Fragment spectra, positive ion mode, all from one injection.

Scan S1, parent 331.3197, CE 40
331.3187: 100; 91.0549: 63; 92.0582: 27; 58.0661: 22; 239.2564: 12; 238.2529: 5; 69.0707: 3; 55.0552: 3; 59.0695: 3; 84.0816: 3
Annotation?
Tentatively benzyl-dimethyl-tetradec-1-enylazanium, CCCCCCCCCCCCC=C[N+](C)(C)Cc1ccccc1 or a related isomer (C23H40N, [M]+). What was isolated is the M+1 isotope of that ion. (p = 0.54). Retention 0.9 min.

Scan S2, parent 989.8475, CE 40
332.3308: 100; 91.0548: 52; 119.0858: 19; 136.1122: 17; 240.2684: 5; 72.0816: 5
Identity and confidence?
Small ions: 136.1122 C9H14N+, 119.0858 C9H11+, 91.0548 C7H7+, 72.0816 C4H10N+. Retention 0.9 min.

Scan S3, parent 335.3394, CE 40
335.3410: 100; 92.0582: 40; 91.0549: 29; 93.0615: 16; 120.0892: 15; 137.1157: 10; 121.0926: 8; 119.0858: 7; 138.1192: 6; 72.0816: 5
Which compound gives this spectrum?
Small ions: 119.0858 C9H11+, 91.0549 C7H7+, 72.0816 C4H10N+. Retention 0.9 min.

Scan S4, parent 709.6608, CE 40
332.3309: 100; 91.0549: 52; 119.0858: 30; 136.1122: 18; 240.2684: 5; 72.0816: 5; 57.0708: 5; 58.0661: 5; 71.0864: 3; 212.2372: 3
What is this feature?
Small ions: 136.1122 C9H14N+, 119.0858 C9H11+, 91.0549 C7H7+, 72.0816 C4H10N+. Retention 0.9 min.

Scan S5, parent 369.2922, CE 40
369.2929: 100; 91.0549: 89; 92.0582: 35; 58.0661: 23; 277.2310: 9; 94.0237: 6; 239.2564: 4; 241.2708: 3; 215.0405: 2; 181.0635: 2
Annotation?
Small ions: 91.0549 C7H7+, 58.0661 C3H8N+. Retention 1.0 min.

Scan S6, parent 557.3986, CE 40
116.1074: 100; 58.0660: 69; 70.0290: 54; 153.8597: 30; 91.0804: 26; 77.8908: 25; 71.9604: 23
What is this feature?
Small ions: 70.0290 C3H4NO+, 58.0660 C3H8N+. Retention 1.0 min.

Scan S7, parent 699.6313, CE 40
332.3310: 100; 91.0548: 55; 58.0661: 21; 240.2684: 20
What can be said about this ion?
Small ions: 91.0548 C7H7+, 58.0661 C3H8N+. Retention 1.0 min.

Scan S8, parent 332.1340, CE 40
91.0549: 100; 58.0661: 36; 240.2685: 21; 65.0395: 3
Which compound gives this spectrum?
Tentative composition C14H22NO8+. (p = 0.54) The spectrum may be mixed. Retention 1.0 min.
Fragment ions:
- m/z 58.0661 C3H8N+
- m/z 91.0549 C7H7+

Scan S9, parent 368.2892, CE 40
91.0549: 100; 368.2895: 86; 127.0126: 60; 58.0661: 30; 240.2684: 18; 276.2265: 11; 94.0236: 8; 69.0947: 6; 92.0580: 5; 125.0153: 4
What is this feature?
Small ions: 91.0549 C7H7+, 58.0661 C3H8N+. Retention 1.0 min.

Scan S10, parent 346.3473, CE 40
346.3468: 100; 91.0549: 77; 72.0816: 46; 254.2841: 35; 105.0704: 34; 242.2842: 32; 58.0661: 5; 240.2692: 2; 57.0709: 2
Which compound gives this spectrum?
Likely formula C24H44N ([M]+, ion C24H44N+). (p = 0.81). Retention 1.0 min.
Possible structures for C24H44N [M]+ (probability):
- 48% benzyl-ethyl-methyl-tetradecylazanium, CCCCCCCCCCCCCC[N+](C)(CC)Cc1ccccc1
- 8% benzyl-dimethyl-pentadecylazanium, CCCCCCCCCCCCCCC[N+](C)(C)Cc1ccccc1
- 44% something else
Fragment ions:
- m/z 58.0661 C3H8N+
- m/z 72.0816 C4H10N+
- m/z 91.0549 C7H7+
- m/z 105.0704 C8H9+
- m/z 346.3468 precursor

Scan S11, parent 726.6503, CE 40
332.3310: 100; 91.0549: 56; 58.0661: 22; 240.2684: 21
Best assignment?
Small ions: 91.0549 C7H7+, 58.0661 C3H8N+. Retention 1.0 min.

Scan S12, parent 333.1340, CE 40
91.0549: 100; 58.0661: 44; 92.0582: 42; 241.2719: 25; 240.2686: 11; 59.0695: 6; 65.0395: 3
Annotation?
Tentative composition C18H21O6+. The spectrum may be mixed. Retention 1.0 min.

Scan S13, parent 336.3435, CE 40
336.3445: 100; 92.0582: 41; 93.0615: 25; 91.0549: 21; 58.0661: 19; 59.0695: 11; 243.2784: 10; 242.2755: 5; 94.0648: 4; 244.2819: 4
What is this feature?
Small ions: 91.0549 C7H7+, 58.0661 C3H8N+. Retention 1.0 min.

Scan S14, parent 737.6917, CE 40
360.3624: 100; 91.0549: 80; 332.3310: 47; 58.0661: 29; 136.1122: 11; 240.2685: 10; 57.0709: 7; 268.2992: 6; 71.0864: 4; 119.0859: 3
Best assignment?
Small ions: 136.1122 C9H14N+, 91.0549 C7H7+, 58.0661 C3H8N+, 57.0709 C4H9+. Retention 1.0 min.

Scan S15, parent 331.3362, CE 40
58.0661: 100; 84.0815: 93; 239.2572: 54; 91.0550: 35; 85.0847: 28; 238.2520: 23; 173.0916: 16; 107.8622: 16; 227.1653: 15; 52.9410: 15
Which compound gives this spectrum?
Small ions: 91.0550 C7H7+, 84.0815 C5H10N+, 58.0661 C3H8N+. The spectrum may be mixed. Retention 1.0 min.

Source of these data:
Species: Mus musculus
MS platform: Thermo Q Exactive Plus Orbitrap
Study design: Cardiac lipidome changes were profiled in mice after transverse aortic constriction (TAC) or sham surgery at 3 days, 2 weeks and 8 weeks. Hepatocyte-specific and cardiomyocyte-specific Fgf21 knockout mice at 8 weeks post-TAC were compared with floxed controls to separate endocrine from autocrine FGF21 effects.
Genotype: Fgf21 floxed control (wild type)
Method: positive ion mode, reversed phase C18
Material: heart
Treatment: sham surgery (control)
Time: 8 weeks post-surgery
Title: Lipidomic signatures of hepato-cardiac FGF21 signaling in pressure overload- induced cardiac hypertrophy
